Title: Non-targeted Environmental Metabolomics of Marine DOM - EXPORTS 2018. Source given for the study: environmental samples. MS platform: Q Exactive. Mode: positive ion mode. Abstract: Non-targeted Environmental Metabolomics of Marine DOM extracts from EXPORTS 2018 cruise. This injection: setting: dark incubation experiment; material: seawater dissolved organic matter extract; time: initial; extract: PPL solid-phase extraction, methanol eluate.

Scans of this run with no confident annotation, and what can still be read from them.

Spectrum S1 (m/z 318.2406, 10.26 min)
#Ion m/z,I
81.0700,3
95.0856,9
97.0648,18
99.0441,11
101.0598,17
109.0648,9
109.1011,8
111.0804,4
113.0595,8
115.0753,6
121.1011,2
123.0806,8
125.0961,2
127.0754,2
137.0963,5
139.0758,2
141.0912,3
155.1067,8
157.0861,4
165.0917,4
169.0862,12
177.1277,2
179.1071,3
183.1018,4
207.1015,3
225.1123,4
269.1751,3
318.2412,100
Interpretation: Tentatively the lipid FA 18:2;O amide (C18H33NO2, [M+Na]+). This ion alone may not settle the call. (p = 0.51).
Peak formulas, by exact mass: 81.0700 C6H9+; 95.0856 C7H11+; 97.0648 C6H9O+; 99.0441 C5H7O2+; 101.0598 C5H9O2+; 109.0648 C7H9O+; 109.1011 C8H13+; 111.0804 C7H11O+; 113.0595 C6H9O2+; 115.0753 C6H11O2+; 121.1011 C9H13+; 125.0961 C8H13O+; 127.0754 C7H11O2+; 137.0963 C9H13O+; 139.0758 C8H11O2+; 141.0912 C8H13O2+; 155.1067 C9H15O2+; 165.0917 C10H13O2+; 177.1277 C12H17O+; 179.1071 C11H15O2+; 318.2412 C18H33NNaO2+ precursor

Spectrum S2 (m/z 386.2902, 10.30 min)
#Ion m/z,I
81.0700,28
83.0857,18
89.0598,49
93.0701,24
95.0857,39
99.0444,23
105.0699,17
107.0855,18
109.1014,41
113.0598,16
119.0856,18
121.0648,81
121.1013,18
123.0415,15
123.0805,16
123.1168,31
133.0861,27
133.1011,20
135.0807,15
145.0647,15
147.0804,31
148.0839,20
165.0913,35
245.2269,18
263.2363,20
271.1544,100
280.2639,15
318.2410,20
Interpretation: C21H40NO5+; most likely C21H36O5 as [M+NH4]+. No structure assigned. This scan alone may not settle the call. (p = 0.88).
Peak formulas, by exact mass: 81.0700 C6H9+; 83.0857 C6H11+; 93.0701 C7H9+; 95.0857 C7H11+; 99.0444 C5H7O2+; 105.0699 C8H9+; 107.0855 C8H11+; 109.1014 C8H13+; 113.0598 C6H9O2+; 119.0856 C9H11+; 121.0648 C8H9O+; 121.1013 C9H13+; 123.1168 C9H15+; 133.1011 C10H13+; 135.0807 C9H11O+; 145.0647 C10H9O+; 147.0804 C10H11O+; 165.0913 C10H13O2+; 245.2269 C18H29+; 263.2363 C18H31O+; 271.1544 C14H23O5+; 280.2639 C18H34NO+

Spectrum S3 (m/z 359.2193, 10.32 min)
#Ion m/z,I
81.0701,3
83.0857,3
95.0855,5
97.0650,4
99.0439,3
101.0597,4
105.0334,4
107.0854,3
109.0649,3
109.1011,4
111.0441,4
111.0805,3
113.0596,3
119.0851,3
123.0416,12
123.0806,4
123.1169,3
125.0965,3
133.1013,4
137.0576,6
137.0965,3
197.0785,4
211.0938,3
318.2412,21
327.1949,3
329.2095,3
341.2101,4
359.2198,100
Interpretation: C20H32NaO4+; most likely C20H32O4 as [M+Na]+. No structure assigned. (p = 0.88).
Peak formulas, by exact mass: 81.0701 C6H9+; 83.0857 C6H11+; 95.0855 C7H11+; 97.0650 C6H9O+; 99.0439 C5H7O2+; 101.0597 C5H9O2+; 105.0334 C7H5O+; 107.0854 C8H11+; 109.0649 C7H9O+; 109.1011 C8H13+; 111.0441 C6H7O2+; 111.0805 C7H11O+; 113.0596 C6H9O2+; 119.0851 C9H11+; 123.0416 C5H8NaO2+; 123.1169 C9H15+; 125.0965 C8H13O+; 133.1013 C10H13+; 137.0576 C6H10NaO2+; 137.0965 C9H13O+; 197.0785 C8H14NaO4+; 211.0938 C9H16NaO4+; 329.2095 C19H30NaO3+; 359.2198 C20H32NaO4+ precursor

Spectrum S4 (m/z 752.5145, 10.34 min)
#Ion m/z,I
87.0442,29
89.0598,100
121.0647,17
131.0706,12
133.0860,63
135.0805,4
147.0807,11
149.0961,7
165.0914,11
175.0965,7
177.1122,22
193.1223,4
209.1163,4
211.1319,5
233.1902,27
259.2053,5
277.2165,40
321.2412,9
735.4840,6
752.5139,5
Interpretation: [M+NH4]+ of C38H70O13; best candidate, uncertain: CC(C)(C)CC(C)(C)c1ccc(OCCOCCOCCOCCOCCOCCOCCOCCOCCOCCOCCOCCO)cc1. Likely class: Benzene and substituted derivatives. (p = 0.59).
Candidates for C38H70O13 [M+NH4]+, with the chance of each: CC(C)(C)CC(C)(C)c1ccc(OCCOCCOCCOCCOCCOCCOCCOCCOCCOCCOCCOCCO)cc1 (59%); CCCCCCCCc1ccc(OCCOCCOCCOCCOCCOCCOCCOCCOCCOCCOCCOCCO)cc1 (8%); not listed (33%)
Peak formulas, by exact mass: 87.0442 C4H7O2+; 89.0598 C4H9O2+; 121.0647 C8H9O+; 131.0706 C6H11O3+; 133.0860 C6H13O3+; 135.0805 C9H11O+; 147.0807 C10H11O+; 149.0961 C10H13O+; 165.0914 C10H13O2+; 175.0965 C8H15O4+; 177.1122 C8H17O4+; 193.1223 C12H17O2+; 233.1902 C16H25O+; 259.2053 C18H27O+; 277.2165 C18H29O2+; 752.5139 C38H74NO13+ precursor

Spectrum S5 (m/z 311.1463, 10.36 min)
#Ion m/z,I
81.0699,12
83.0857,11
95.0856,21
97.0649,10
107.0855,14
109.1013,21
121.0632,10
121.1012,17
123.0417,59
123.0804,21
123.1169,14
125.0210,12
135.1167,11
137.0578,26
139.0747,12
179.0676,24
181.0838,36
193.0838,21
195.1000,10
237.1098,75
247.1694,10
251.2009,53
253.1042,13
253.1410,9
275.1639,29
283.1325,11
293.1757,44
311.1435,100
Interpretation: Low-mass fragments fit 135.1167 C10H15+, 123.1169 C9H15+, 121.1012 C9H13+, 109.1013 C8H13+, 107.0855 C8H11+, 97.0649 C6H9O+, 95.0856 C7H11+, 83.0857 C6H11+, 81.0699 C6H9+.

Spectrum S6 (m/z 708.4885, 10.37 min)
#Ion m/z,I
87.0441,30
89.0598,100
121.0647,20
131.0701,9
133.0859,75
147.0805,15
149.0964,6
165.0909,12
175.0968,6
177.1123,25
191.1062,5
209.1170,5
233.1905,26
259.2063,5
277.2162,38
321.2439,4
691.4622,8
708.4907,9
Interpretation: [M+NH4]+ of C36H66O12; best candidate, uncertain: Octoxynol-11, CC(C)(C)CC(C)(C)c1ccc(OCCOCCOCCOCCOCCOCCOCCOCCOCCOCCOCCO)cc1. Likely class: Benzene and substituted derivatives. (p = 0.64).
Candidates for C36H66O12 [M+NH4]+, with the chance of each: Octoxynol-11, CC(C)(C)CC(C)(C)c1ccc(OCCOCCOCCOCCOCCOCCOCCOCCOCCOCCOCCO)cc1 (64%); CCCCCCCCc1ccc(OCCOCCOCCOCCOCCOCCOCCOCCOCCOCCOCCO)cc1 (3%); not listed (33%)
Peak formulas, by exact mass: 87.0441 C4H7O2+; 89.0598 C4H9O2+; 121.0647 C8H9O+; 131.0701 C6H11O3+; 133.0859 C6H13O3+; 147.0805 C10H11O+; 149.0964 C10H13O+; 165.0909 C10H13O2+; 175.0968 C8H15O4+; 177.1123 C8H17O4+; 191.1062 C12H15O2+; 209.1170 C12H17O3+; 233.1905 C16H25O+; 259.2063 C18H27O+; 277.2162 C18H29O2+; 691.4622 C36H67O12+; 708.4907 C36H70NO12+ precursor

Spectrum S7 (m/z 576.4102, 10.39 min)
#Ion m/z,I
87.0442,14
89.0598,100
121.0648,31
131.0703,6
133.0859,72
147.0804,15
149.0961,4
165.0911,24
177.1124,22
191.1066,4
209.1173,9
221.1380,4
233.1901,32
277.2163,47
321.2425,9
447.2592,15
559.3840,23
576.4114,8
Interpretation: [M+NH4]+ of C30H54O9; best candidate, uncertain: Anapoe-X-114, CC(C)(C)CC(C)(C)c1ccc(OCCOCCOCCOCCOCCOCCOCCOCCO)cc1. (p = 0.53).
Candidates for C30H54O9 [M+NH4]+, with the chance of each: Anapoe-X-114, CC(C)(C)CC(C)(C)c1ccc(OCCOCCOCCOCCOCCOCCOCCOCCO)cc1 (53%); CCCCCCCCc1ccc(OCCOCCOCCOCCOCCOCCOCCOCCO)cc1 (11%); not listed (36%)
Peak formulas, by exact mass: 87.0442 C4H7O2+; 89.0598 C4H9O2+; 121.0648 C8H9O+; 131.0703 C6H11O3+; 133.0859 C6H13O3+; 147.0804 C10H11O+; 149.0961 C10H13O+; 165.0911 C10H13O2+; 177.1124 C8H17O4+; 191.1066 C12H15O2+; 209.1173 C12H17O3+; 221.1380 C10H21O5+; 233.1901 C16H25O+; 277.2163 C18H29O2+; 447.2592 C22H39O9+; 559.3840 C30H55O9+; 576.4114 C30H58NO9+ precursor

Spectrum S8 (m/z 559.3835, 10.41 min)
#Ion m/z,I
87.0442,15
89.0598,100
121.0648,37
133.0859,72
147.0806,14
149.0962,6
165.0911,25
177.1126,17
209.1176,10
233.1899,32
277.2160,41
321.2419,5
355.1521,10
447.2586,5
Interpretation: Tentatively Anapoe-X-114, CC(C)(C)CC(C)(C)c1ccc(OCCOCCOCCOCCOCCOCCOCCOCCO)cc1 or a related isomer (C30H54O9, [M+H]+). Likely class: Benzene and substituted derivatives. (p = 0.51).
Candidates for C30H54O9 [M+H]+, with the chance of each: Anapoe-X-114, CC(C)(C)CC(C)(C)c1ccc(OCCOCCOCCOCCOCCOCCOCCOCCO)cc1 (41%); not listed (59%)
Peak formulas, by exact mass: 87.0442 C4H7O2+; 89.0598 C4H9O2+; 121.0648 C8H9O+; 133.0859 C6H13O3+; 147.0806 C10H11O+; 149.0962 C10H13O+; 165.0911 C10H13O2+; 177.1126 C8H17O4+; 209.1176 C12H17O3+; 233.1899 C16H25O+; 277.2160 C18H29O2+; 321.2419 C20H33O3+; 447.2586 C22H39O9+

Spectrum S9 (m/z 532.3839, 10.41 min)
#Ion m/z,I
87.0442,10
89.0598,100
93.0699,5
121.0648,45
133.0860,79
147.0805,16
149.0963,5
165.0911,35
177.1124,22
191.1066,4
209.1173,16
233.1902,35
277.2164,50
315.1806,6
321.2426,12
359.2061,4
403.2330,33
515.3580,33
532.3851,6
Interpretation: Likely CC(C)(C)CC(C)(C)c1ccc(OCCOCCOCCOCCOCCOCCOCCO)cc1 (C28H50O8, [M+NH4]+). Likely class: Benzene and substituted derivatives. (p = 0.75).
Candidates for C28H50O8 [M+NH4]+, with the chance of each: CC(C)(C)CC(C)(C)c1ccc(OCCOCCOCCOCCOCCOCCOCCO)cc1 (75%); not listed (25%)
Peak formulas, by exact mass: 87.0442 C4H7O2+; 93.0699 C7H9+; 121.0648 C8H9O+; 147.0805 C10H11O+; 149.0963 C10H13O+; 165.0911 C10H13O2+; 191.1066 C12H15O2+; 209.1173 C12H17O3+; 233.1902 C16H25O+ (piece *CCOc1ccc(C(C)(C)CC(C)(C)C)cc1); 277.2164 C18H29O2+ (piece *CCOCCOc1ccc(C(C)(C)CC(C)(C)C)cc1); 315.1806 C16H27O6+; 359.2061 C18H31O7+; 403.2330 C20H35O8+ (piece *c1ccc(OCCOCCOCCOCCOCCOCCOCCO)cc1); 515.3580 C28H51O8+; 532.3851 C28H54NO8+ precursor

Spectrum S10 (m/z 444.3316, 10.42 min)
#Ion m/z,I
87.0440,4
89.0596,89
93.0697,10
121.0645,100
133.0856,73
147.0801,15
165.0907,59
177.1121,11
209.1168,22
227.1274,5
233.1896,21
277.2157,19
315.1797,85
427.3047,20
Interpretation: Likely CC(C)(C)CC(C)(C)c1ccc(OCCOCCOCCOCCOCCO)cc1 (C24H42O6, [M+NH4]+). Likely class: Benzene and substituted derivatives. (p = 0.76).
Candidates for C24H42O6 [M+NH4]+, with the chance of each: CC(C)(C)CC(C)(C)c1ccc(OCCOCCOCCOCCOCCO)cc1 (76%); not listed (24%)
Peak formulas, by exact mass: 87.0440 C4H7O2+; 93.0697 C7H9+; 121.0645 C8H9O+; 147.0801 C10H11O+; 165.0907 C10H13O2+; 209.1168 C12H17O3+; 227.1274 C12H19O4+; 233.1896 C16H25O+ (piece *CCOc1ccc(C(C)(C)CC(C)(C)C)cc1); 315.1797 C16H27O6+ (piece *c1ccc(OCCOCCOCCOCCOCCO)cc1); 427.3047 C24H43O6+

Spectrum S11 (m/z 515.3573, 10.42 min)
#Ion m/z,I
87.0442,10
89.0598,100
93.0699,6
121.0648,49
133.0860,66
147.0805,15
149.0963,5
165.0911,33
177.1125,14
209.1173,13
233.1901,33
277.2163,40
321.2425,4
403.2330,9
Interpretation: Likely CC(C)(C)CC(C)(C)c1ccc(OCCOCCOCCOCCOCCOCCOCCO)cc1 (C28H50O8, [M+H]+). Likely class: Benzene and substituted derivatives. (p = 0.70).
Candidates for C28H50O8 [M+H]+, with the chance of each: CC(C)(C)CC(C)(C)c1ccc(OCCOCCOCCOCCOCCOCCOCCO)cc1 (70%); not listed (30%)
Peak formulas, by exact mass: 87.0442 C4H7O2+; 93.0699 C7H9+; 121.0648 C8H9O+; 147.0805 C10H11O+; 149.0963 C10H13O+; 165.0911 C10H13O2+; 209.1173 C12H17O3+; 233.1901 C16H25O+ (piece *CCOc1ccc(C(C)(C)CC(C)(C)C)cc1); 277.2163 C18H29O2+ (piece *CCOCCOc1ccc(C(C)(C)CC(C)(C)C)cc1); 321.2425 C20H33O3+ (piece *CCOCCOCCOc1ccc(C(C)(C)CC(C)(C)C)cc1); 403.2330 C20H35O8+ (piece *c1ccc(OCCOCCOCCOCCOCCOCCOCCO)cc1)

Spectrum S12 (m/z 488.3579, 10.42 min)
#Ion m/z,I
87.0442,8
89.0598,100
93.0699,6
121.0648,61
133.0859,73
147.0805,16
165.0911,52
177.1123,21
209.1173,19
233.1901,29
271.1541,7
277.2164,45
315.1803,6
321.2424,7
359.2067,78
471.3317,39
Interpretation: Likely CC(C)(C)CC(C)(C)c1ccc(OCCOCCOCCOCCOCCOCCO)cc1 (C26H46O7, [M+NH4]+). Likely class: Benzene and substituted derivatives. (p = 0.78).
Candidates for C26H46O7 [M+NH4]+, with the chance of each: CC(C)(C)CC(C)(C)c1ccc(OCCOCCOCCOCCOCCOCCO)cc1 (78%); not listed (22%)
Peak formulas, by exact mass: 87.0442 C4H7O2+; 93.0699 C7H9+; 121.0648 C8H9O+; 147.0805 C10H11O+; 165.0911 C10H13O2+; 209.1173 C12H17O3+; 233.1901 C16H25O+ (piece *CCOc1ccc(C(C)(C)CC(C)(C)C)cc1); 271.1541 C14H23O5+; 315.1803 C16H27O6+; 359.2067 C18H31O7+ (piece *c1ccc(OCCOCCOCCOCCOCCOCCO)cc1); 471.3317 C26H47O7+

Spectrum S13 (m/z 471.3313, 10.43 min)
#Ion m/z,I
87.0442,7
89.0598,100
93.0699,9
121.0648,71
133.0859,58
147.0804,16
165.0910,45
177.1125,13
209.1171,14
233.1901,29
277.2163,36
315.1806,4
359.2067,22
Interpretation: Likely CC(C)(C)CC(C)(C)c1ccc(OCCOCCOCCOCCOCCOCCO)cc1 (C26H46O7, [M+H]+). Likely class: Benzene and substituted derivatives. (p = 0.71).
Candidates for C26H46O7 [M+H]+, with the chance of each: CC(C)(C)CC(C)(C)c1ccc(OCCOCCOCCOCCOCCOCCO)cc1 (71%); not listed (29%)
Peak formulas, by exact mass: 87.0442 C4H7O2+; 93.0699 C7H9+; 121.0648 C8H9O+; 147.0804 C10H11O+; 165.0910 C10H13O2+; 209.1171 C12H17O3+; 233.1901 C16H25O+ (piece *CCOc1ccc(C(C)(C)CC(C)(C)C)cc1); 277.2163 C18H29O2+ (piece *CCOCCOc1ccc(C(C)(C)CC(C)(C)C)cc1); 315.1806 C16H27O6+; 359.2067 C18H31O7+ (piece *c1ccc(OCCOCCOCCOCCOCCOCCO)cc1)

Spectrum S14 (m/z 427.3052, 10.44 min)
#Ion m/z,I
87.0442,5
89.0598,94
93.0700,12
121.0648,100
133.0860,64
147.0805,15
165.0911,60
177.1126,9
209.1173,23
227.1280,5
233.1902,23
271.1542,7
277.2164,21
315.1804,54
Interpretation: Likely CC(C)(C)CC(C)(C)c1ccc(OCCOCCOCCOCCOCCO)cc1 (C24H42O6, [M+H]+). Likely class: Benzene and substituted derivatives. (p = 0.71).
Candidates for C24H42O6 [M+H]+, with the chance of each: CC(C)(C)CC(C)(C)c1ccc(OCCOCCOCCOCCOCCO)cc1 (71%); not listed (29%)
Peak formulas, by exact mass: 87.0442 C4H7O2+; 93.0700 C7H9+; 121.0648 C8H9O+; 147.0805 C10H11O+; 165.0911 C10H13O2+; 209.1173 C12H17O3+; 227.1280 C12H19O4+; 233.1902 C16H25O+ (piece *CCOc1ccc(C(C)(C)CC(C)(C)C)cc1); 271.1542 C14H23O5+; 277.2164 C18H29O2+ (piece *CCOCCOc1ccc(C(C)(C)CC(C)(C)C)cc1); 315.1804 C16H27O6+ (piece *c1ccc(OCCOCCOCCOCCOCCO)cc1)

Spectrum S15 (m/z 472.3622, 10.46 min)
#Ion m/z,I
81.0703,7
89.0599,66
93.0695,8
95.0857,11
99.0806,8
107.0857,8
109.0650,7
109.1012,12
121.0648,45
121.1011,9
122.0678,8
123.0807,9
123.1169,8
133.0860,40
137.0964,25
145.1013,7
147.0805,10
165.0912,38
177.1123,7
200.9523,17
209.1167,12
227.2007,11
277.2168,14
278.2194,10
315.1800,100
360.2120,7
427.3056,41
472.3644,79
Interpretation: C26H50NO6+; most likely C26H46O6 as [M+NH4]+. No structure assigned. Likely class: Benzene and substituted derivatives. (p = 0.81).
Candidates for C26H46O6 [M+NH4]+, with the chance of each: CCOCCOCCOCCOCCOCCOc1ccc(C(C)(C)CC(C)(C)C)cc1 (11%); CCCCCCCC(C)(C)c1ccc(OCCOCCOCCOCCOCCO)cc1 (in silico) (3%); not listed (86%)
Peak formulas, by exact mass: 81.0703 C6H9+; 93.0695 C7H9+; 95.0857 C7H11+; 99.0806 C6H11O+; 107.0857 C8H11+; 109.0650 C7H9O+; 109.1012 C8H13+; 121.0648 C8H9O+; 121.1011 C9H13+; 123.1169 C9H15+; 137.0964 C9H13O+; 145.1013 C11H13+; 147.0805 C10H11O+; 165.0912 C10H13O2+; 209.1167 C12H17O3+; 227.2007 C14H27O2+; 315.1800 C16H27O6+; 427.3056 C24H43O6+; 472.3644 C26H50NO6+ precursor

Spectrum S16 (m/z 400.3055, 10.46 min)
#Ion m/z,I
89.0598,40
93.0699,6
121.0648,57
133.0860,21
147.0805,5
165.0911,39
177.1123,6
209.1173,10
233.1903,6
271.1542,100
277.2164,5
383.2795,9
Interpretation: Likely Triton X-45(n=4), CC(C)(C)CC(C)(C)c1ccc(OCCOCCOCCOCCO)cc1 (C22H38O5, [M+NH4]+). Likely class: Benzene and substituted derivatives. (p = 0.79).
Candidates for C22H38O5 [M+NH4]+, with the chance of each: Triton X-45(n=4), CC(C)(C)CC(C)(C)c1ccc(OCCOCCOCCOCCO)cc1 (79%); not listed (21%)
Peak formulas, by exact mass: 93.0699 C7H9+; 121.0648 C8H9O+; 147.0805 C10H11O+; 165.0911 C10H13O2+; 209.1173 C12H17O3+; 271.1542 C14H23O5+ (piece *c1ccc(OCCOCCOCCOCCO)cc1); 383.2795 C22H39O5+

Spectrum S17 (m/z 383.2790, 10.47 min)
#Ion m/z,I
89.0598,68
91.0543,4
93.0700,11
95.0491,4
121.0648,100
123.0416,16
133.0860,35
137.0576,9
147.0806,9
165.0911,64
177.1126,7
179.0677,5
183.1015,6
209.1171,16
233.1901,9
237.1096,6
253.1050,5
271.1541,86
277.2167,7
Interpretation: Tentatively Triton X-45(n=4), CC(C)(C)CC(C)(C)c1ccc(OCCOCCOCCOCCO)cc1 or a related isomer (C22H38O5, [M+H]+). (p = 0.51).
Candidates for C22H38O5 [M+H]+, with the chance of each: Triton X-45(n=4), CC(C)(C)CC(C)(C)c1ccc(OCCOCCOCCOCCO)cc1 (29%); not listed (71%)
Peak formulas, by exact mass: 91.0543 C7H7+; 93.0700 C7H9+; 95.0491 C6H7O+; 121.0648 C8H9O+; 147.0806 C10H11O+; 165.0911 C10H13O2+; 183.1015 C10H15O3+; 209.1171 C12H17O3+; 233.1901 C16H25O+; 271.1541 C14H23O5+; 277.2167 C18H29O2+

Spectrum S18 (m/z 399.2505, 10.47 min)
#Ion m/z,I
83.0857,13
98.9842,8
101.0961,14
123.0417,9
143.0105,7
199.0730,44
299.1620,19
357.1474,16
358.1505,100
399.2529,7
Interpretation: Composition C18H40O7P+; not identified further. Some main peaks are unassigned, so the spectrum may be mixed.

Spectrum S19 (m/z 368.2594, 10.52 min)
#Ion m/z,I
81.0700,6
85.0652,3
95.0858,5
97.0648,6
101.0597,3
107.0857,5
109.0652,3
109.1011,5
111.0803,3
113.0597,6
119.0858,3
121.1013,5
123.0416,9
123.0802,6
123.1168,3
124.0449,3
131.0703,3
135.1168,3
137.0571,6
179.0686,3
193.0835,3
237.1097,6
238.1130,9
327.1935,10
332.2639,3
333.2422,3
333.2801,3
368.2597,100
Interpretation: Low-mass fragments fit 135.1168 C10H15+, 131.0703 C6H11O3+, 123.1168 C9H15+, 121.1013 C9H13+, 119.0858 C9H11+, 113.0597 C6H9O2+, 111.0803 C7H11O+, 109.1011 C8H13+, 109.0652 C7H9O+, 107.0857 C8H11+, 101.0597 C5H9O2+, 97.0648 C6H9O+, 95.0858 C7H11+, 85.0652 C5H9O+, 81.0700 C6H9+.
